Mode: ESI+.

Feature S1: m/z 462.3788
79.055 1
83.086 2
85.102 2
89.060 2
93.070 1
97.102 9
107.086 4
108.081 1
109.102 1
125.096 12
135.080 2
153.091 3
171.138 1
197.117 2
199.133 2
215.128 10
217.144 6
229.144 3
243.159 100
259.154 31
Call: Tentative formulas, best first: C25H52NO6+ (score 0.73, explains 85%). If right, neutral C25H48O6, [M+NH4]+. Assuming C25H52NO6+: fragment formulas: 243.159 C13H23O4+, 217.144 C11H21O4+, 215.128 C11H19O4+, 125.096 C8H13O+, 97.102 C7H13+. Retention 11.3 min.

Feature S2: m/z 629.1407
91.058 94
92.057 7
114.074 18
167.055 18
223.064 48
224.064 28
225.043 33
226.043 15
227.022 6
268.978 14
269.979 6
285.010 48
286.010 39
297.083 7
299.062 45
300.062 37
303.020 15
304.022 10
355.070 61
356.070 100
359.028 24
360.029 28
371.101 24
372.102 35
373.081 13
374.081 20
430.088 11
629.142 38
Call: Unknown. Retention 11.4 min.

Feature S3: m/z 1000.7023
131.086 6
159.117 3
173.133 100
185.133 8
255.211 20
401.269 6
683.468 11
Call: Best ion formula, uncertain: C65H94NO7+. Retention 11.4 min.
Possible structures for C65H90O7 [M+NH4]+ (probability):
CC(C)c1ccc2c(c1)CCC1C(C)(C(=O)OCC(CO)(COC(=O)C3(C)CCCC4(C)c5ccc(C(C)C)cc5CCC34)COC(=O)C3(C)CCCC4(C)c5ccc(C(C)C)cc5CCC34)CCCC21C, p=0.45
CC(C)c1ccc2c(c1)CCC1CC(C)(C(=O)OCC(CO)(COC(=O)C3(C)CCCC4(C)c5ccc(C(C)C)cc5CCC34)COC(=O)C3(C)CCCC4(C)c5ccc(C(C)C)cc5CCC34)CCC21C, p=0.04
none of these, p=0.51
Fragment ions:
683.468 = C45H63O5+
401.269 = C25H37O4+
255.211 = C19H27+
185.133 = C14H17+
173.133 = C13H17+
131.086 = C10H11+

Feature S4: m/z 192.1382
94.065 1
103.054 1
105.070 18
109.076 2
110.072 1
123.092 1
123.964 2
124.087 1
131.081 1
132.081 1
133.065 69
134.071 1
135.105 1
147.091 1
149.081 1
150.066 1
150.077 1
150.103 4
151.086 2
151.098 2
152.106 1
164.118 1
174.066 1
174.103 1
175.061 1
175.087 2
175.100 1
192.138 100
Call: Best ion formula, uncertain: C12H18NO+. The call may need more than this one scan. Retention 11.7 min.
Possible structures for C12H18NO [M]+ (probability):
trimethyl-[2-(4-methylphenyl)-2-oxoethyl]azanium, Cc1ccc(C(=O)C[N+](C)(C)C)cc1, p=0.28
none of these, p=0.72
Fragment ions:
192.138 = precursor
133.065 = C9H9O+
105.070 = C8H9+

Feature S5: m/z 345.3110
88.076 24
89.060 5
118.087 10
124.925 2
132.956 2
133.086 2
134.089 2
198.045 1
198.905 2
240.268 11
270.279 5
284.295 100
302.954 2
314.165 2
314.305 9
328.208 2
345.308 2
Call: Best ion formula, uncertain: C19H41N2O3+. Retention 11.8 min.
Fragment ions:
345.308 = precursor
284.295 = C18H38NO+
270.279 = C17H36NO+
240.268 = C16H34N+
118.087 = C5H12NO2+
88.076 = C4H10NO+

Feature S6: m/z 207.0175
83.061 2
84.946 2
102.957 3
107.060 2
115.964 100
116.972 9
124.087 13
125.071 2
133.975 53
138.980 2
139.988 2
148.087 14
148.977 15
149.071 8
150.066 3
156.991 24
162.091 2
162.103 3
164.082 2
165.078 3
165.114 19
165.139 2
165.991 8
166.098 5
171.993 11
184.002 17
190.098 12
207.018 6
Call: Unassigned. Retention 11.8 min.

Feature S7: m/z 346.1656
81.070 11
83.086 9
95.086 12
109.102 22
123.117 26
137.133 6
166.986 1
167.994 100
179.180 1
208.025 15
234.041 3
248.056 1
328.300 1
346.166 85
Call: Tentative formulas, best first: C19H24NO5+ (score 0.52, explains 91%). Assuming C19H24NO5+: fragment formulas: 208.025 C9H6NO5+, 137.133 C10H17+, 123.117 C9H15+, 109.102 C8H13+, 95.086 C7H11+, 83.086 C6H11+, 81.070 C6H9+. Retention 11.8 min.

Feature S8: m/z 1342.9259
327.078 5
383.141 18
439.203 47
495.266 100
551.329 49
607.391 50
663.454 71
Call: Ion formula C84H130NO8P2+; adduct and structure open. This ion alone may not settle the call. Some main peaks are unassigned, so the spectrum may be mixed. Retention 12.1 min.

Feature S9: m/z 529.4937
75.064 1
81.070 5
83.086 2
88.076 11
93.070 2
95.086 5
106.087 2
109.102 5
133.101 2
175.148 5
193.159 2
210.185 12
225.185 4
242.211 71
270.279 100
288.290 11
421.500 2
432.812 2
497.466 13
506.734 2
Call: Best ion formula, uncertain: C31H65N2O4+. Retention 12.1 min.
Fragment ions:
288.290 = C17H38NO2+
270.279 = C17H36NO+
242.211 = C14H28NO2+
225.185 = C14H25O2+
210.185 = C13H24NO+
175.148 = C13H19+
109.102 = C8H13+
95.086 = C7H11+
88.076 = C4H10NO+
81.070 = C6H9+

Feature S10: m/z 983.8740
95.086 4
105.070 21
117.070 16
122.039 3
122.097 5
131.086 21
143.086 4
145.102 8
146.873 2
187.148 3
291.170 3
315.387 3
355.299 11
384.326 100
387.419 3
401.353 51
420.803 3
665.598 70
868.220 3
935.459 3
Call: By mass alone: 145.102 C11H13+, 131.086 C10H11+, 117.070 C9H9+, 105.070 C8H9+. Retention 12.1 min.

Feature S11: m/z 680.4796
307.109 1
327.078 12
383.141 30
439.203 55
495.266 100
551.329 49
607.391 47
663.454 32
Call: [M+NH4]+ of C42H63O4P, probably Tris(2,4-di-tert-butylphenyl)phosphate, CC(C)(C)c1ccc(OP(=O)(Oc2ccc(C(C)(C)C)cc2C(C)(C)C)Oc2ccc(C(C)(C)C)cc2C(C)(C)C)c(C(C)(C)C)c1. Class: Organic phosphoric acids and derivatives. Retention 12.1 min.
Possible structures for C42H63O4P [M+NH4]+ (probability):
Tris(2,4-di-tert-butylphenyl)phosphate, CC(C)(C)c1ccc(OP(=O)(Oc2ccc(C(C)(C)C)cc2C(C)(C)C)Oc2ccc(C(C)(C)C)cc2C(C)(C)C)c(C(C)(C)C)c1, p=0.84
none of these, p=0.16
Fragment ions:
663.454 = C42H64O4P+
607.391 = C38H56O4P+
551.329 = C34H48O4P+
495.266 = C30H40O4P+
439.203 = C26H32O4P+
383.141 = C22H24O4P+
327.078 = C18H16O4P+

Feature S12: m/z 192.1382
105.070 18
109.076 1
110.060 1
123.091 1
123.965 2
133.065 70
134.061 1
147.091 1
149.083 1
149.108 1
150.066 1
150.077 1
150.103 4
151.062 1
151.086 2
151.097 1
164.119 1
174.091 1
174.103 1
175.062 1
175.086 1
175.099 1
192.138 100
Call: Best ion formula, uncertain: C12H18NO+. The call may need more than this one scan. Retention 12.5 min.
Possible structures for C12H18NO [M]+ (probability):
trimethyl-[2-(4-methylphenyl)-2-oxoethyl]azanium, Cc1ccc(C(=O)C[N+](C)(C)C)cc1, p=0.28
none of these, p=0.72
Fragment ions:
192.138 = precursor
133.065 = C9H9O+
105.070 = C8H9+

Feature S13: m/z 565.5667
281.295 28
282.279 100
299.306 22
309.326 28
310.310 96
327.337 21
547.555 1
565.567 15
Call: Likely N-[2-(hexadecanoylamino)ethyl]octadecanamide, CCCCCCCCCCCCCCCCCC(=O)NCCNC(=O)CCCCCCCCCCCCCCC or a close isomer (C36H72N2O2, [M+H]+). Class: Fatty Acyls. Retention 13.0 min.
Possible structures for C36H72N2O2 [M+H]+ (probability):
N-[2-(hexadecanoylamino)ethyl]octadecanamide, CCCCCCCCCCCCCCCCCC(=O)NCCNC(=O)CCCCCCCCCCCCCCC, p=0.73
none of these, p=0.27
Fragment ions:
565.567 = precursor
327.337 = C20H43N2O+
310.310 = C20H40NO+
309.326 = C20H41N2+
299.306 = C18H39N2O+
282.279 = C18H36NO+
281.295 = C18H37N2+

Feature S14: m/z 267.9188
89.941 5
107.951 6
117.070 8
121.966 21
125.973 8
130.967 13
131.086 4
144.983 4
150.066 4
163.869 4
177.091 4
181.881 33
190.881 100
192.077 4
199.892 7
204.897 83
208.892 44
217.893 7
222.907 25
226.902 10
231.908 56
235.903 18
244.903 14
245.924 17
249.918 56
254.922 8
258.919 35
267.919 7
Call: Reads as inorganic or metal-containing ion. Retention 13.1 min.

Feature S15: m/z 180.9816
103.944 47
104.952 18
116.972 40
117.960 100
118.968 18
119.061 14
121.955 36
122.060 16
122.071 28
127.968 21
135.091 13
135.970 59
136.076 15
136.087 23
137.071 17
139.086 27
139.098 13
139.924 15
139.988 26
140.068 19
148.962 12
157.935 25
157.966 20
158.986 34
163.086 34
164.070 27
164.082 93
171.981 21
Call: No annotation. Retention 13.1 min.

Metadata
MS platform: Q Exactive
Study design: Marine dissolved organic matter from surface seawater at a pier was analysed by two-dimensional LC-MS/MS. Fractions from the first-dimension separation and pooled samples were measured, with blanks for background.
Method: basic mobile phase
Run type: blank
Study: 2D-DOM I
Tags: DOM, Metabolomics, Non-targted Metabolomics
